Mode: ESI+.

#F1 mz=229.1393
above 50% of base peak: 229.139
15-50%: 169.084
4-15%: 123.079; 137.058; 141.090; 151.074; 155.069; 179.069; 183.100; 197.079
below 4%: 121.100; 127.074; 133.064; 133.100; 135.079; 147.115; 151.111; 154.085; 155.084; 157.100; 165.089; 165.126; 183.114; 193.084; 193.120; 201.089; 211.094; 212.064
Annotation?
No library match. Formula: undetermined. By mass alone: 155.069 C8H11O3+, 154.085 C8H12NO2+. It comes off at 4.0 min.

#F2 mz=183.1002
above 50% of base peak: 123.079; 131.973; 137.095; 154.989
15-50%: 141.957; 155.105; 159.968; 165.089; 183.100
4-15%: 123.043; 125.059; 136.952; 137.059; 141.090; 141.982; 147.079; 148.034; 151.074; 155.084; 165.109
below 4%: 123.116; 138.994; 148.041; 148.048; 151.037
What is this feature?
Composition C10H15O3+; not identified further. It comes off at 4.2 min.

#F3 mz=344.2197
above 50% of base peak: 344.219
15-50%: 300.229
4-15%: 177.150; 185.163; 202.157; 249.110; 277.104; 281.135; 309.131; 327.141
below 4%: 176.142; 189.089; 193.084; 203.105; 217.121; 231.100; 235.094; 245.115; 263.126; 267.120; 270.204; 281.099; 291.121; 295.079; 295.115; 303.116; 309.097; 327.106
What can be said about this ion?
Composition C21H30NO3+; not identified further. It comes off at 4.3 min.

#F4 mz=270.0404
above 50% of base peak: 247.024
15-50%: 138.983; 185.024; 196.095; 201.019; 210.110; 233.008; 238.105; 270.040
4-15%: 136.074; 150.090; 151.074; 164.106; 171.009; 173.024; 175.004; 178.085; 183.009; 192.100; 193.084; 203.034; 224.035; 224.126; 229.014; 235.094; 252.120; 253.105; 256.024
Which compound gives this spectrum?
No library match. Formula: undetermined. By mass alone: 150.090 C9H12NO+, 136.074 C8H10NO+. It comes off at 4.3 min.

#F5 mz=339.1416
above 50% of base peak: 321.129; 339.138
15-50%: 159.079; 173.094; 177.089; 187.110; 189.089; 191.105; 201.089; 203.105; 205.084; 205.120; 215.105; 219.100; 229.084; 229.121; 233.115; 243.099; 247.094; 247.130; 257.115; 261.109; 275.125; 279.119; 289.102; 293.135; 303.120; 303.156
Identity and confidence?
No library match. Formula: undetermined. Mass differences fit 2 H2O to 303.120, CH2O2 to 293.135, CH2O2 + H2O to 275.125, C6H12O6 to 159.079. It comes off at 4.3 min.

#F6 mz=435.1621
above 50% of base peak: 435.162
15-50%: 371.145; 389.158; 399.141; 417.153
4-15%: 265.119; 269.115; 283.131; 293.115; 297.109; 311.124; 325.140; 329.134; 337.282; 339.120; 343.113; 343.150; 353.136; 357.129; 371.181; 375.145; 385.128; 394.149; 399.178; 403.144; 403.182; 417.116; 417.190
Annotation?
Likely formula C22H26O9 ([M+H]+, ion C22H27O9+). It comes off at 4.3 min.
Annotated peaks: m/z 265.119 C18H17O2+; m/z 269.115 C17H17O3+; m/z 283.131 C18H19O3+; m/z 293.115 C19H17O3+; m/z 297.109 C18H17O4+; m/z 311.124 C19H19O4+; m/z 325.140 C20H21O4+; m/z 339.120 C20H19O5+ (C2H8O4 lost); m/z 353.136 C21H21O5+ (CH6O4 lost); m/z 371.145 C21H23O6+ (CH2O2 + H2O lost); m/z 389.158 C21H25O7+ (CH2O2 lost); m/z 399.141 C22H23O7+ (2 H2O lost); m/z 435.162 C22H27O9+ (precursor)

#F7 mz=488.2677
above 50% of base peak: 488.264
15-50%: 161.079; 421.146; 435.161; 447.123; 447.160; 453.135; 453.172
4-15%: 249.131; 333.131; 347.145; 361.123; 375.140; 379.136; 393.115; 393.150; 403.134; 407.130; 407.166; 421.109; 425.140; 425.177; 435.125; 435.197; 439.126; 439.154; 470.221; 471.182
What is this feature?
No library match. Formula: undetermined. By mass alone: 161.079 C7H13O4+. It comes off at 4.5 min.

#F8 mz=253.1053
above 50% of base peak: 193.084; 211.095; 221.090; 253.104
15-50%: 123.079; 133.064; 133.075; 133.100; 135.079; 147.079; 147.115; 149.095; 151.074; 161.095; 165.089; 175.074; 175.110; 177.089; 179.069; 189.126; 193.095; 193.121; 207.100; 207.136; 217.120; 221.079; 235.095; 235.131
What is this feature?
Composition C13H17O5+; not identified further. It comes off at 4.6 min.
Annotated peaks: m/z 123.079 C8H11O+; m/z 133.064 C9H9O+; m/z 133.100 C10H13+; m/z 135.079 C9H11O+; m/z 147.079 C10H11O+; m/z 147.115 C11H15+; m/z 149.095 C10H13O+; m/z 151.074 C9H11O2+; m/z 161.095 C11H13O+ (C2H4O4 lost); m/z 165.089 C10H13O2+ (C3H4O3 lost); m/z 175.074 C11H11O2+ (C2H6O3 lost); m/z 175.110 C12H15O+ (CH2O4 lost); m/z 177.089 C11H13O2+ (C2H4O3 lost); m/z 179.069 C10H11O3+ (C3H6O2 lost); m/z 193.084 C11H13O3+ (C2H4O2 lost); m/z 207.100 C12H15O3+ (CH2O2 lost); m/z 211.095 C11H15O4+ (C2H2O lost); m/z 221.079 C12H13O4+ (CH4O lost); m/z 235.095 C13H15O4+ (H2O lost); m/z 253.104 C13H17O5+ (precursor)

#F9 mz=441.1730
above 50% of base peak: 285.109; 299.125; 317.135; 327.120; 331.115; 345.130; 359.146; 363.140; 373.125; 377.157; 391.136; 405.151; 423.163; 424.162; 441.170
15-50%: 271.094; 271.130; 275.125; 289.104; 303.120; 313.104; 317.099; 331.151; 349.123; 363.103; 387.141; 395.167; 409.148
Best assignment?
Likely formula C21H28O10 ([M+H]+, ion C21H29O10+). It comes off at 4.6 min.
Annotated peaks: m/z 271.130 C17H19O3+; m/z 275.125 C16H19O4+; m/z 289.104 C16H17O5+; m/z 299.125 C18H19O4+; m/z 303.120 C17H19O5+; m/z 313.104 C18H17O5+; m/z 317.135 C18H21O5+; m/z 327.120 C19H19O5+; m/z 331.115 C18H19O6+; m/z 331.151 C19H23O5+; m/z 345.130 C19H21O6+ (C2H8O4 lost); m/z 359.146 C20H23O6+ (CH6O4 lost); m/z 363.140 C19H23O7+ (C2H6O3 lost); m/z 373.125 C20H21O7+ (CH8O3 lost); m/z 377.157 C20H25O7+ (CH2O2 + H2O lost); m/z 387.141 C21H23O7+ (3 H2O lost); m/z 391.136 C20H23O8+ (CH6O2 lost); m/z 395.167 C20H27O8+ (CH2O2 lost); m/z 405.151 C21H25O8+ (2 H2O lost); m/z 423.163 C21H27O9+ (H2O lost); m/z 441.170 C21H29O10+ (precursor)

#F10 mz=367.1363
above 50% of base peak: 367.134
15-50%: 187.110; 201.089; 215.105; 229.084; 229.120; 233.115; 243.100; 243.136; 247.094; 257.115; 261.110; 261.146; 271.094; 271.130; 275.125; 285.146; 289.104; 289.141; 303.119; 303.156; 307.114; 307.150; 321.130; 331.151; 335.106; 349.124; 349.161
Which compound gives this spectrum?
Likely formula C18H22O8 ([M+H]+, ion C18H23O8+). It comes off at 4.8 min.
Annotated peaks: m/z 187.110 C13H15O+; m/z 201.089 C13H13O2+; m/z 215.105 C14H15O2+; m/z 229.084 C14H13O3+; m/z 229.120 C15H17O2+; m/z 233.115 C14H17O3+; m/z 243.100 C15H15O3+; m/z 243.136 C16H19O2+; m/z 247.094 C14H15O4+; m/z 257.115 C16H17O3+; m/z 261.110 C15H17O4+; m/z 261.146 C16H21O3+; m/z 271.094 C16H15O4+ (C2H8O4 lost); m/z 271.130 C17H19O3+ (CH4O5 lost); m/z 275.125 C16H19O4+ (C2H4O4 lost); m/z 289.104 C16H17O5+ (C2H6O3 lost); m/z 289.141 C17H21O4+ (CH2O4 lost); m/z 303.119 C17H19O5+ (CH2O2 + H2O lost); m/z 321.130 C17H21O6+ (CH2O2 lost); m/z 349.124 C18H21O7+ (H2O lost); m/z 367.134 C18H23O8+ (precursor)

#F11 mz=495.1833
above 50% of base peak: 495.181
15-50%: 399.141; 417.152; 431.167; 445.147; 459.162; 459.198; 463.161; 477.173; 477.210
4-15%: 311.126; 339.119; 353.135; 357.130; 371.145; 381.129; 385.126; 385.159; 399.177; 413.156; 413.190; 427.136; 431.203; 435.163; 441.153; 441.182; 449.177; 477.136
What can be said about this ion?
Tentative composition C24H31O11+. It comes off at 4.8 min.
Annotated peaks: m/z 311.126 C19H19O4+; m/z 353.135 C21H21O5+; m/z 357.130 C20H21O6+; m/z 371.145 C21H23O6+; m/z 381.129 C22H21O6+; m/z 385.126 C21H21O7+; m/z 399.141 C22H23O7+ (C2H8O4 lost); m/z 399.177 C23H27O6+ (CH4O5 lost); m/z 413.156 C23H25O7+ (CH6O4 lost); m/z 417.152 C22H25O8+ (C2H6O3 lost); m/z 427.136 C23H23O8+ (CH8O3 lost); m/z 431.167 C23H27O8+ (CH2O2 + H2O lost); m/z 435.163 C22H27O9+ (C2H4O2 lost); m/z 445.147 C23H25O9+ (CH6O2 lost); m/z 449.177 C23H29O9+ (CH2O2 lost); m/z 459.162 C24H27O9+ (2 H2O lost); m/z 477.173 C24H29O10+ (H2O lost); m/z 495.181 C24H31O11+ (precursor)

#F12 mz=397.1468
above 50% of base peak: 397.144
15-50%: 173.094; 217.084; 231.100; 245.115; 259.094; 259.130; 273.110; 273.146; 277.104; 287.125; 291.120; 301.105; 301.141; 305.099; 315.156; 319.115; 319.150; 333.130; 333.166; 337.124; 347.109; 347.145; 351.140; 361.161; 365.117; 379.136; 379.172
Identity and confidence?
Probably not a sample metabolite as such: calcium adduct ion, CaC16H30O7Na+. It comes off at 5.2 min.

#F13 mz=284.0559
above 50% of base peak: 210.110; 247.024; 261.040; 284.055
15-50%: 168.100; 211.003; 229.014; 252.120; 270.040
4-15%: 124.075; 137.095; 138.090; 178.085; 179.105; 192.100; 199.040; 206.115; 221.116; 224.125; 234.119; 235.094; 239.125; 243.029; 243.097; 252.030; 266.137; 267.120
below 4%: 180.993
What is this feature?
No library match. Formula: undetermined. By mass alone: 138.090 C8H12NO+, 137.095 C9H13O+, 124.075 C7H10NO+. It comes off at 5.2 min.

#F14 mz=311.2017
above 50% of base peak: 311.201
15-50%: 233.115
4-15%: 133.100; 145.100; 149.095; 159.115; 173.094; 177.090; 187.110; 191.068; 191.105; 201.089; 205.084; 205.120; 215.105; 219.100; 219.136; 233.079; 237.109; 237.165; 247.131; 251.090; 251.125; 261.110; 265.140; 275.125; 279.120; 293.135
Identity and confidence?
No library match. Formula: undetermined. By mass alone: 149.095 C10H13O+, 133.100 C10H13+. It comes off at 5.3 min.

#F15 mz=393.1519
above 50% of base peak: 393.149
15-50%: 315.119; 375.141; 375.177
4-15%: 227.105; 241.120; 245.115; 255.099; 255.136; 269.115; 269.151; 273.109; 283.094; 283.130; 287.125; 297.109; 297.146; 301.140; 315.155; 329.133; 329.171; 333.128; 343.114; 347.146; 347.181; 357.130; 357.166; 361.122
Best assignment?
Composition C20H25O8+; not identified further. It comes off at 5.3 min.
Annotated peaks: m/z 227.105 C15H15O2+; m/z 241.120 C16H17O2+; m/z 245.115 C15H17O3+; m/z 255.099 C16H15O3+; m/z 255.136 C17H19O2+; m/z 269.115 C17H17O3+; m/z 269.151 C18H21O2+; m/z 273.109 C16H17O4+; m/z 283.094 C17H15O4+; m/z 283.130 C18H19O3+; m/z 287.125 C17H19O4+; m/z 297.109 C18H17O4+ (C2H8O4 lost); m/z 297.146 C19H21O3+ (CH4O5 lost); m/z 301.140 C18H21O4+ (C2H4O4 lost); m/z 315.119 C18H19O5+ (C2H6O3 lost); m/z 315.155 C19H23O4+ (CH2O4 lost); m/z 343.114 C19H19O6+ (CH6O2 lost); m/z 347.146 C19H23O6+ (CH2O2 lost); m/z 357.130 C20H21O6+ (2 H2O lost); m/z 375.141 C20H23O7+ (H2O lost); m/z 393.149 C20H25O8+ (precursor)

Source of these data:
Listed for the study as a whole: Synechococcus, environmental samples
MS platform: Orbitrap Fusion
Preparation in this study: Solid-phase extraction (PPL) of marine DOM; LC-MS/MS in positive mode on an Orbitrap Fusion.
Method: positive mode MS2, Orbitrap Fusion
Material: algal extract diluted in marine DOM
Study: DOM Interlab-LCMS 2021 - lab20
